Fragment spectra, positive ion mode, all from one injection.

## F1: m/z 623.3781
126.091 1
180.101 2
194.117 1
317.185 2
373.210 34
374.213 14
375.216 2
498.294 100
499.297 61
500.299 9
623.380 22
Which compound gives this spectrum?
Ion formula probably C35H51N4O6+. (p = 0.57). Retention 6.8 min.
Fragment ions: 373.210: C21H29N2O4+; 498.294: C28H40N3O5+; 623.380: C35H51N4O6+ (precursor)

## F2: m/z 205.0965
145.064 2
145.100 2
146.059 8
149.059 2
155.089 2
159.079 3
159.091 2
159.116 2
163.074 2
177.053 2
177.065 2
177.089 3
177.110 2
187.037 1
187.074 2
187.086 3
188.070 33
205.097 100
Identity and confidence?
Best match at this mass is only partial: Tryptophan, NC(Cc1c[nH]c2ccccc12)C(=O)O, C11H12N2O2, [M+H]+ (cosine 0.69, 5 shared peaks). Candidate ion formulas, none certain: C11H13N2O2+ (score 0.94, explains 55%). The first would be C11H12N2O2 as [M+H]+. Under C11H13N2O2+: assigned ions: 188.070 C11H10NO2+, 177.065 C9H9N2O2+, 163.074 C10H11O2+, 159.091 C10H11N2+, 149.059 C9H9O2+, 146.059 C9H8NO+, 145.064 C10H9O+. Mass differences fit NH3 to 188.070. Retention 2.1 min.

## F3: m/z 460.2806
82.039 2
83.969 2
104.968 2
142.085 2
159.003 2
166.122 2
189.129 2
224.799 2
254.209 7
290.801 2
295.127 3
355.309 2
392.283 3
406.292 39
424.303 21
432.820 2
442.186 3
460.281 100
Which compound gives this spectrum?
Mass differences fit HCl to 424.303. Fragments with one fitting formula: 142.085 C7H12NO2+. Retention 6.1 min.

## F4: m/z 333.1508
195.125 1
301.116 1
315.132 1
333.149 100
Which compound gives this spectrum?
Ion formula probably C13H26NaO8+. This ion alone may not settle the call. Retention 3.0 min.

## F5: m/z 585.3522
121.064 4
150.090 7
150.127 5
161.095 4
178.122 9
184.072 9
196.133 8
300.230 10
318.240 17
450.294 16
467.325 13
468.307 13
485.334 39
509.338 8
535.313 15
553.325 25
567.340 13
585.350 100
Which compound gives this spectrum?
Ion formula probably C33H49N2O7+. (p = 0.55). Retention 6.4 min.
Fragment ions: 121.064: C8H9O+; 150.090: C9H12NO+; 150.127: C10H16N+; 161.095: C11H13O+; 178.122: C11H16NO+; 184.072: C9H12O4+•; 196.133: C11H18NO2+; 300.230: C20H30NO+; 318.240: C20H32NO2+; 450.294: C26H42O6+•; 467.325: C29H43N2O3+; 468.307: C29H42NO4+; 485.334: C29H45N2O4+; 535.313: C32H43N2O5+ (loss of CH6O2); 553.325: C32H45N2O6+ (loss of CH4O); 567.340: C33H47N2O6+ (loss of H2O); 585.350: C33H49N2O7+ (precursor)

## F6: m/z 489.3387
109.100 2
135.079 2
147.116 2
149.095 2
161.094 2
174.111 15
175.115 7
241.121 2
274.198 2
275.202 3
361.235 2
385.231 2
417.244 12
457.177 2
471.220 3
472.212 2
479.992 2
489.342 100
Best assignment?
Fragments with one fitting formula: 174.111 C8H16NO3+, 149.095 C10H13O+, 147.116 C11H15+. Retention 8.2 min.

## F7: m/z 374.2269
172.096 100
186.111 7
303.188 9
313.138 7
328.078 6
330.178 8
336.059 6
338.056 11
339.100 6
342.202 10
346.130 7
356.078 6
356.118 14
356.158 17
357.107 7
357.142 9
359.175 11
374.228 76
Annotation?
Likely formula C17H31N3O6 ([M+H]+, ion C17H32N3O6+). This scan alone may not settle the call. (p = 0.93). Retention 2.4 min.
Fragment ions: 172.096: C8H14NO3+; 186.111: C9H16NO3+; 374.228: C17H32N3O6+ (precursor)
Ranked candidates for C17H31N3O6 [M+H]+: COC(=O)CCC(=O)NCCCCNCCCNC(=O)CCC(=O)OC (in silico), p=19%; something else, p=81%

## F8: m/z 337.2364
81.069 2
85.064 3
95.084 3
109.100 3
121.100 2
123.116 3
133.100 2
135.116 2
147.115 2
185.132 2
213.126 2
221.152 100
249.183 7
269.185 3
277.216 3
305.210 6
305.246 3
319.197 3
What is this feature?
Likely formula C20H32O4 ([M+H]+, ion C20H33O4+). (p = 0.89). Retention 10.2 min.
Fragment ions: 221.152: C14H21O2+; 249.183: C16H25O2+ (loss of C4H8O2); 305.210: C19H29O3+ (loss of CH4O)

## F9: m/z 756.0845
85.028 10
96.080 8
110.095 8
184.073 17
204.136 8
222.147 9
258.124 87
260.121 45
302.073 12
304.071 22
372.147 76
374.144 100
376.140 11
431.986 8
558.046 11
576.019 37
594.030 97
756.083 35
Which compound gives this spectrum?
Mass differences fit C6H10O5 to 594.030, C6H12O6 to 576.019. Fragments with one fitting formula: 110.095 C7H12N+, 96.080 C6H10N+, 85.028 C4H5O2+. Retention 6.2 min.

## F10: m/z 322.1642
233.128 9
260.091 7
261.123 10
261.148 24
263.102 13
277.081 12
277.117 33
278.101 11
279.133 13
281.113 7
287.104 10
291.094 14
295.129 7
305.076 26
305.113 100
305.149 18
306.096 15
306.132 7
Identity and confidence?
Ion formula probably C17H24NO5+. The call may need more than this one scan. Much of the strong signal is not assigned to this ion. Retention 1.3 min.

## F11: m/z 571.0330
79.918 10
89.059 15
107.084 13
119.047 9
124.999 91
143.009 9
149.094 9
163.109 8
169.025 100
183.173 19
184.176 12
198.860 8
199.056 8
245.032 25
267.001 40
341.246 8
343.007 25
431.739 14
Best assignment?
Likely formula C16H32Cl4O9P2 ([M+H]+, ion C16H33Cl4O9P2+). (p = 0.75). Retention 8.5 min.
Fragment ions: 89.059: C4H9O2+; 107.084: C8H11+; 149.094: C10H13O+; 183.173: C12H23O+
Ranked candidates for C16H32Cl4O9P2 [M+H]+: CC(CCl)OP(=O)(OCCOCCOP(=O)(OC(C)CCl)OC(C)CCl)OC(C)CCl, p=38%; CC(Cl)COP(=O)(OCCOCCOP(=O)(OCC(C)Cl)OCC(C)Cl)OCC(C)Cl, p=17%; something else, p=45%

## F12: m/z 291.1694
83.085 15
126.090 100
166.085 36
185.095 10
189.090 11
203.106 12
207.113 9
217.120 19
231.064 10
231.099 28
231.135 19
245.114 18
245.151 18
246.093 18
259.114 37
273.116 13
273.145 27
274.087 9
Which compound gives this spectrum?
Likely formula C16H22N2O3 ([M+H]+, ion C16H23N2O3+). (p = 0.82). Retention 5.5 min.
Fragment ions: 83.085: C6H11+; 126.090: C7H12NO+; 166.085: C9H12NO2+; 185.095: C13H13O+; 189.090: C12H13O2+; 203.106: C13H15O2+ (loss of C3H8N2O); 217.120: C14H17O2+ (loss of C2H6N2O)

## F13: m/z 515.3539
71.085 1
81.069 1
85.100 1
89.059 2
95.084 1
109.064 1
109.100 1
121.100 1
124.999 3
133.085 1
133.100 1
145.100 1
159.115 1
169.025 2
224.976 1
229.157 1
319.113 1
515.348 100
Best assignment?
Candidate ion formulas, none certain: C26H52NaO8+ (score 0.21, explains 73%). Fragments with one fitting formula: 133.100 C10H13+, 133.085 C6H13O3+, 109.064 C7H9O+, 95.084 C7H11+, 89.059 C4H9O2+, 85.100 C6H13+, 81.069 C6H9+, 71.085 C5H11+. Retention 10.7 min.

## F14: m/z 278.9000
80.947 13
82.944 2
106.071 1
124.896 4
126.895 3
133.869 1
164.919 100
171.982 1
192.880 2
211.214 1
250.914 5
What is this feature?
Likely inorganic or metal-containing ion. (p = 0.80). Retention 0.6 min.

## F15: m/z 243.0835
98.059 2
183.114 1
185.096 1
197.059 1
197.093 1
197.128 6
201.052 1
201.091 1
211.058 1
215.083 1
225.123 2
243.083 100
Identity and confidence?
Ion formula probably C9H16NaO6+. This ion alone may not settle the call. Retention 1.3 min.

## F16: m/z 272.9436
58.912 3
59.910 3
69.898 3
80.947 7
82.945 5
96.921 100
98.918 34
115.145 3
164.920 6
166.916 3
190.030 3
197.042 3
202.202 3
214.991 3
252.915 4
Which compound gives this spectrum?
Likely inorganic or metal-containing ion. (p = 0.80). Retention 0.6 min.

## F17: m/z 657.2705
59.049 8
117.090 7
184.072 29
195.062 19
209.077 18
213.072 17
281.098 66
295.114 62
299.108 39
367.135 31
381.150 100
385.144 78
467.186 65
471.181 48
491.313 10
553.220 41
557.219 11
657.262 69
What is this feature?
Fragments with one fitting formula: 117.090 C6H13O2+, 59.049 C3H7O+. Retention 8.6 min.

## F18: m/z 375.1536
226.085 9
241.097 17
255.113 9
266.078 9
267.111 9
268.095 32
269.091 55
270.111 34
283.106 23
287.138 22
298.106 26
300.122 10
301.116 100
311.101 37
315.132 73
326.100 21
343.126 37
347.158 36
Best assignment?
Candidate ion formulas, none certain: C19H23N2O6+ (score 0.84, explains 87%). The first would be C19H22N2O6 as [M+H]+. Under C19H23N2O6+: main product ions: 347.158 C18H23N2O5+, 343.126 C18H19N2O5+, 326.100 C18H16NO5+, 315.132 C17H19N2O4+, 311.101 C17H15N2O4+, 301.116 C16H17N2O4+, 300.122 C17H18NO4+, 298.106 C17H16NO4+, 287.138 C16H19N2O3+, 283.106 C16H15N2O3+, 270.111 C16H16NO3+, 269.091 C15H13N2O3+, 268.095 C16H14NO3+, 267.111 C16H15N2O2+, 241.097 C14H13N2O2+, 226.085 C14H12NO2+. Mass differences fit CO to 347.158, CH4O to 343.126, C2H4O2 to 315.132, C2H5NO2 to 300.122. Retention 5.5 min.

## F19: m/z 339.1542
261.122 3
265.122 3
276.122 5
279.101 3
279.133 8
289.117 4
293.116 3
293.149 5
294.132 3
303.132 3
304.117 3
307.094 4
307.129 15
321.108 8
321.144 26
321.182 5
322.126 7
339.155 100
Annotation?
Mass differences fit NH3 to 322.126, CH3NO to 294.132, CH2O2 to 293.149, C2H4O2 to 279.133. Retention 3.2 min.

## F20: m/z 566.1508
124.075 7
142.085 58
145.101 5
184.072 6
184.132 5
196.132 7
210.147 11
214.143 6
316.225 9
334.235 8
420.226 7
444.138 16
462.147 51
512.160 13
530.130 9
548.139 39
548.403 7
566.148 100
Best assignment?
Mass differences fit H2O to 548.139. Fragments with one fitting formula: 145.101 C11H13+, 142.085 C7H12NO2+, 124.075 C7H10NO+. Retention 6.8 min.

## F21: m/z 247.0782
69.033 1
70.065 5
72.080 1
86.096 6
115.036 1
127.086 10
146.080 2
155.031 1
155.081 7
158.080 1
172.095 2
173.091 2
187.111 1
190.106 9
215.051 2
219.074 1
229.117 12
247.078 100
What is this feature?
Mass differences fit CH4O to 215.051. Fragments with one fitting formula: 173.091 C7H13N2O3+, 155.081 C7H11N2O2+, 127.086 C6H11N2O+, 72.080 C4H10N+, 70.065 C4H8N+, 69.033 C4H5O+. Retention 0.8 min.

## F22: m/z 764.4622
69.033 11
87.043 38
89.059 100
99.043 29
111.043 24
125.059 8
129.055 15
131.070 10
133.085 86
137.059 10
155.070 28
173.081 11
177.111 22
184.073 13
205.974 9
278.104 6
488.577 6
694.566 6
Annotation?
Fragments with one fitting formula: 173.081 C9H9N4+, 155.070 C8H11O3+, 137.059 C8H9O2+, 133.085 C6H13O3+, 125.059 C7H9O2+, 111.043 C6H7O2+, 99.043 C5H7O2+, 89.059 C4H9O2+, 87.043 C4H7O2+, 69.033 C4H5O+. Retention 4.4 min.

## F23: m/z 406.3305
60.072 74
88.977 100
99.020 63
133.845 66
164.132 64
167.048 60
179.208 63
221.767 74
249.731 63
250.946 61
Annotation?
Ion formula probably C25H44NO3+. Retention 7.8 min.

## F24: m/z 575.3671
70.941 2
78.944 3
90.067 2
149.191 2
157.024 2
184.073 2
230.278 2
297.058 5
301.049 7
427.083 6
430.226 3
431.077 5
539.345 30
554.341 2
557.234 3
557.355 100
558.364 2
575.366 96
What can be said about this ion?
Mass differences fit H2O to 557.355, 2 H2O to 539.345. Retention 6.0 min.

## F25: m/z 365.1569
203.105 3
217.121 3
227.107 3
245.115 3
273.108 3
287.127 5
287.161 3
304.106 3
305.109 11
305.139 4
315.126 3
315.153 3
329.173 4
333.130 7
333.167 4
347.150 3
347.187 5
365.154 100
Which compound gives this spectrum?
Mass differences fit CH4O to 333.130, C6H10O5 to 203.105. Retention 6.9 min.

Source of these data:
Source given for the study: environmental samples
Instrument: LTQ Orbitrap Elite
Run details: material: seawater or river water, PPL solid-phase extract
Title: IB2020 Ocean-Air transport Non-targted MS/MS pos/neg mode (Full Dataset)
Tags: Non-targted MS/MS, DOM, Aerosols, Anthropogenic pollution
